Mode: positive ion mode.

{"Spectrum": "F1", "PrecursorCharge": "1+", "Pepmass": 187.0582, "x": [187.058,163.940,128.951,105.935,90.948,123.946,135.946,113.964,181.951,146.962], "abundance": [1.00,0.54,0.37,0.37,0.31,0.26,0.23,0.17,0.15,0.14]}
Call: Reads as inorganic or metal-containing ion. A better scan would help confirm this. tR 0.6 min.

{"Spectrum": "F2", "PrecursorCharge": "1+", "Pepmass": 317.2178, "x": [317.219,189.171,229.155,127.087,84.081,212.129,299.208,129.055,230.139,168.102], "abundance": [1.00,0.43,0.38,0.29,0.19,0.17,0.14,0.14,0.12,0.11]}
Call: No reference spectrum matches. Candidate ion formulas, none certain: C14H29N4O4+ (85% of fragment height). If right, neutral C14H28N4O4, [M+H]+. Under C14H29N4O4+: fragments: 299.208 C14H27N4O3+, 230.139 C11H20NO4+, 229.155 C11H21N2O3+, 212.129 C11H18NO3+, 189.171 C8H21N4O+, 168.102 C9H14NO2+, 129.055 C6H9O3+, 127.087 C6H11N2O+, 84.081 C5H10N+. Losses from the precursor: H2O to 299.208. tR 2.5 min.

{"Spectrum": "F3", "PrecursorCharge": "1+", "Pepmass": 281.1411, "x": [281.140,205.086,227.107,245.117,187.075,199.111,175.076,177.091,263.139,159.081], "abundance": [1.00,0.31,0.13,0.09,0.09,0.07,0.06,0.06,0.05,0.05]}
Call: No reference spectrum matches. No formula scored well. tR 2.7 min.

{"Spectrum": "F4", "PrecursorCharge": "1+", "Pepmass": 235.1802, "x": [86.097,235.181,218.081,203.118], "abundance": [1.00,0.24,0.12,0.04], "ann": ["C5H12N+ (C9H11NO lost)","C14H23N2O+ precursor","",""]}
Call: Best ion formula, uncertain: C14H23N2O+. The call may need more than this one scan. tR 2.8 min.

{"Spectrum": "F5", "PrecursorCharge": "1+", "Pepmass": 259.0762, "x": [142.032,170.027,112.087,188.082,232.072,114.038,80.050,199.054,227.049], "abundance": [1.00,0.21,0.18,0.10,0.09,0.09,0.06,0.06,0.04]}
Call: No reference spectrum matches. Candidate ion formulas, none certain: C10H15N2O4S+ (69% of fragment height). Small ions: 80.050 C5H6N+. tR 3.0 min.

{"Spectrum": "F6", "PrecursorCharge": "1+", "Pepmass": 361.1636, "x": [138.055,144.066,168.066,176.092,126.055,186.076,116.071,311.139,329.150,269.129], "abundance": [1.00,0.23,0.15,0.14,0.13,0.09,0.08,0.08,0.07,0.06], "ann": ["C7H8NO2+","C6H10NO3+","C8H10NO3+ (C7H15NO5 lost)","C7H14NO4+ (C8H11NO4 lost)","C6H8NO2+","C8H12NO4+ (C7H13NO4 lost)","C5H10NO2+","","",""]}
Call: Best ion formula, uncertain: C15H25N2O8+. tR 3.0 min.
Chance of each structure: COC(=O)C(C)NC(=O)C(C)OC1C(O)C2COC(O2)C1NC(C)=O as [M+H]+ (in silico): 0.09; COC(=O)C(C)NC(=O)C(C)OC1C(O)C(CO)OC(O)C1NC(C)=O as [M+H-H2O]+ (in silico): 0.04; something else: 0.87

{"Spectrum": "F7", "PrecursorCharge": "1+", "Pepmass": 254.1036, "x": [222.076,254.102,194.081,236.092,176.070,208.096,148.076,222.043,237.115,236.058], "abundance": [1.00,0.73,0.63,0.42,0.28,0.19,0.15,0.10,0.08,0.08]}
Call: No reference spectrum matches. Candidate ion formulas, none certain: C12H16NO5+ (65% of fragment height). If right, neutral C12H15NO5, [M+H]+. Under C12H16NO5+: assigned ions: 236.092 C12H14NO4+, 222.076 C11H12NO4+, 194.081 C10H12NO3+, 148.076 C9H10NO+. tR 3.2 min.

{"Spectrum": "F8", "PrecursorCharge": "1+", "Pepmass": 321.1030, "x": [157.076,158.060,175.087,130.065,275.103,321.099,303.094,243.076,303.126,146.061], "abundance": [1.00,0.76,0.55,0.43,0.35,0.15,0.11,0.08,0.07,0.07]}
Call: Probably not a sample metabolite as such: calcium adduct ion, CaC10H23N3O4S+. tR 3.2 min.

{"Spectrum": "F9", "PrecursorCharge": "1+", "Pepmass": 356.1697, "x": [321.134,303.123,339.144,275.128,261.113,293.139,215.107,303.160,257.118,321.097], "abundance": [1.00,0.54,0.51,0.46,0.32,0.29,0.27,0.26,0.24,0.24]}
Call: Probably not a sample metabolite as such: calcium adduct ion, CaC13H32O8+. tR 3.5 min.

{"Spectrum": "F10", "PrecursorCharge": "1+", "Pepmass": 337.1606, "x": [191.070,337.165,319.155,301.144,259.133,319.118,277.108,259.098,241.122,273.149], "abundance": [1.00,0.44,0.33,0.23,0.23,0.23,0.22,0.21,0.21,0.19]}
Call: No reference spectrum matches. No formula scored well. tR 3.7 min.

{"Spectrum": "F11", "PrecursorCharge": "1+", "Pepmass": 250.1656, "x": [143.070,161.081,111.045,115.076,129.055,83.050,97.065], "abundance": [1.00,0.91,0.59,0.35,0.15,0.08,0.06], "ann": ["","C7H13O4+ (C4H11NO lost)","C6H7O2+ (C5H17NO3 lost)","C6H11O2+ (C5H13NO3 lost)","C6H9O3+ (C5H15NO2 lost)","C5H7O+ (C6H17NO4 lost)","C6H9O+ (C5H15NO4 lost)"]}
Call: C11H24NO5+; most likely C11H20O5 as [M+NH4]+. No structure assigned. tR 3.8 min.
Chance of each structure for C11H20O5 [M+NH4]+: 7-(4-hydroxybutoxy)-7-oxoheptanoic acid, O=C(O)CCCCCC(=O)OCCCCO: 0.11; 6-O-(4-hydroxybutyl) 1-O-methyl hexanedioate, COC(=O)CCCCC(=O)OCCCCO: 0.08; something else: 0.81

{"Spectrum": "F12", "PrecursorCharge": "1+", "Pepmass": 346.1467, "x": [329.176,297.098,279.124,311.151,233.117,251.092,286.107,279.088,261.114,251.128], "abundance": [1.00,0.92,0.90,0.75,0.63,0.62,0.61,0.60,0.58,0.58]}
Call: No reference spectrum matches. No formula scored well. tR 3.9 min.

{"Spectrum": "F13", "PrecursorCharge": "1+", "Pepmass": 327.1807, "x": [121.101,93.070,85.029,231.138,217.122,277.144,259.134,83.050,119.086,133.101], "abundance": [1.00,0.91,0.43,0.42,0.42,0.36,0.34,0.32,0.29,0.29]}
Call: Probably not a sample metabolite as such: calcium adduct ion, CaC14H32O4Na+. tR 4.1 min.

{"Spectrum": "F14", "PrecursorCharge": "1+", "Pepmass": 314.2319, "x": [255.159,314.233,162.113,251.128,157.050,297.133,279.123,219.138,279.159,191.107], "abundance": [1.00,0.59,0.55,0.24,0.22,0.13,0.12,0.12,0.11,0.11], "ann": ["C14H23O4+ (C3H9N lost)","C17H32NO4+ precursor","C7H16NO3+ (C10H16O lost)","","C7H9O4+ (C10H23N lost)","","","C14H19O2+ (C3H13NO2 lost)","",""]}
Call: Best ion formula, uncertain: C17H32NO4+. tR 4.4 min.

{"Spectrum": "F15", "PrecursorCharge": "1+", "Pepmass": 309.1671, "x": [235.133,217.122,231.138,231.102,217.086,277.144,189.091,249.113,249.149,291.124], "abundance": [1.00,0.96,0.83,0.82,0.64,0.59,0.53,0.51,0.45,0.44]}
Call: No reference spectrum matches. No formula scored well. tR 4.4 min.

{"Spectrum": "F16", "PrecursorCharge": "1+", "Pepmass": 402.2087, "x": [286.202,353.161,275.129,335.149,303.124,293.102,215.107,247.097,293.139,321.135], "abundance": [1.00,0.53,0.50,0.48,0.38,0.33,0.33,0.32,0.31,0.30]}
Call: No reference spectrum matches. No formula scored well. tR 4.6 min.

{"Spectrum": "F17", "PrecursorCharge": "1+", "Pepmass": 363.1447, "x": [191.070,105.034,163.076,177.055,209.081,149.060,241.107,223.096,195.065,167.071], "abundance": [1.00,0.81,0.51,0.39,0.38,0.35,0.19,0.14,0.13,0.12], "ann": ["C11H11O3+ (C8H12O4 lost)","C7H5O+","C10H11O2+","C10H9O3+ (C9H14O4 lost)","C11H13O4+ (C8H10O3 lost)","C9H9O2+","","C12H15O4+ (C7H8O3 lost)","C10H11O4+ (C9H12O3 lost)","C9H11O3+ (C10H12O4 lost)"]}
Call: C19H23O7+; most likely C19H22O7 as [M+H]+. No structure assigned. tR 4.8 min.

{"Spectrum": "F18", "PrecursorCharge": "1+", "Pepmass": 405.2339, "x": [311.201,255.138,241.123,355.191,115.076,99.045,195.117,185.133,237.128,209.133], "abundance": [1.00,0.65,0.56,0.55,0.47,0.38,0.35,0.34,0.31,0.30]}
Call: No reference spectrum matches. No formula scored well. Small ions: 99.045 C5H7O2+. tR 4.8 min.

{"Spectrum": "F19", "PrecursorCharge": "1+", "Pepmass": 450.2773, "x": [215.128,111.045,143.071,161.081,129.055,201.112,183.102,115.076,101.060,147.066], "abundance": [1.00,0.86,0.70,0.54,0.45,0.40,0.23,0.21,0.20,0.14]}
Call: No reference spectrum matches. Candidate ion formulas, none certain: C25H41NO4P+ (89% of fragment height). Small ions: 101.060 C5H9O2+. tR 4.9 min.

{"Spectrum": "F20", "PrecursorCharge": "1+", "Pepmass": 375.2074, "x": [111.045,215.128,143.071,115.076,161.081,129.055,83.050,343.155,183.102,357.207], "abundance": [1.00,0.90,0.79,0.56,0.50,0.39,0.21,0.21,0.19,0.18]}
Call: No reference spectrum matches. No formula scored well. Small ions: 83.050 C5H7O+. tR 5.2 min.

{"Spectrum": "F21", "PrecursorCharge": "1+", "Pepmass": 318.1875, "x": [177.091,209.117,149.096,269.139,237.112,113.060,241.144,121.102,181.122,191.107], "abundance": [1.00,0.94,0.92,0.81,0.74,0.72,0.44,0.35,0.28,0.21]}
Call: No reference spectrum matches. No formula scored well. Small ions: 121.102 C9H13+. tR 5.2 min.

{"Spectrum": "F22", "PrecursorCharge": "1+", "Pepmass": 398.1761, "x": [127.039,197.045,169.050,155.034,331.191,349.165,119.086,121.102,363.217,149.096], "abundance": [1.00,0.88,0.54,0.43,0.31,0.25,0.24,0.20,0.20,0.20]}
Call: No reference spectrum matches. No formula scored well. Small ions: 121.102 C9H13+, 119.086 C9H11+. tR 5.3 min.

{"Spectrum": "F23", "PrecursorCharge": "1+", "Pepmass": 307.1917, "x": [307.190,215.108,215.143,247.169,173.134,233.118,247.134,173.097,159.117,95.086], "abundance": [1.00,0.28,0.27,0.26,0.25,0.25,0.23,0.23,0.22,0.22], "ann": ["C18H27O4+ precursor","","","","C13H17+ (C5H10O4 lost)","C14H17O3+ (C4H10O lost)","C15H19O3+ (C3H8O lost)","C12H13O+ (C6H14O3 lost)","C12H15+ (C6H12O4 lost)","C7H11+"]}
Call: Best ion formula, uncertain: C18H27O4+. tR 5.4 min.

{"Spectrum": "F24", "PrecursorCharge": "1+", "Pepmass": 279.1974, "x": [247.169,279.197,163.112,219.175,145.101,219.139,201.165,159.117,107.086,191.107], "abundance": [1.00,0.98,0.64,0.63,0.53,0.37,0.33,0.33,0.31,0.27], "ann": ["C16H23O2+ (CH4O lost)","C17H27O3+ precursor","C11H15O+ (C6H12O2 lost)","C15H23O+ (C2H4O2 lost)","C11H13+ (C6H14O3 lost)","C14H19O2+ (C3H8O lost)","C15H21+ (C2H6O3 lost)","C12H15+ (C5H12O3 lost)","C8H11+ (C9H16O3 lost)","C12H15O2+ (C5H12O lost)"]}
Call: Best ion formula, uncertain: C17H27O3+. A better scan would help confirm this. tR 6.0 min.

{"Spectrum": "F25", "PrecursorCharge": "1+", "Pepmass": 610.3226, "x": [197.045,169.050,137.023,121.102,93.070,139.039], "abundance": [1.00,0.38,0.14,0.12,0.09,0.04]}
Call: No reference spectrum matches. Candidate ion formulas, none certain: C31H48NO11+ (92% of fragment height). Small ions: 121.102 C9H13+, 93.070 C7H9+. tR 6.6 min.

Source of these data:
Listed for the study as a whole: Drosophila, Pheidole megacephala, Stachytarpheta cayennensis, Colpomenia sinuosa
Mass spectrometer: Q Exactive
Preparation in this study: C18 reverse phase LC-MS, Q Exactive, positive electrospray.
Sample: extract: methanol (100%); latitude and longitude as deposited: 21.62 N, 158.02 W; material: seawater dissolved organic matter; method: C18 reverse phase, positive mode, Q Exactive
Data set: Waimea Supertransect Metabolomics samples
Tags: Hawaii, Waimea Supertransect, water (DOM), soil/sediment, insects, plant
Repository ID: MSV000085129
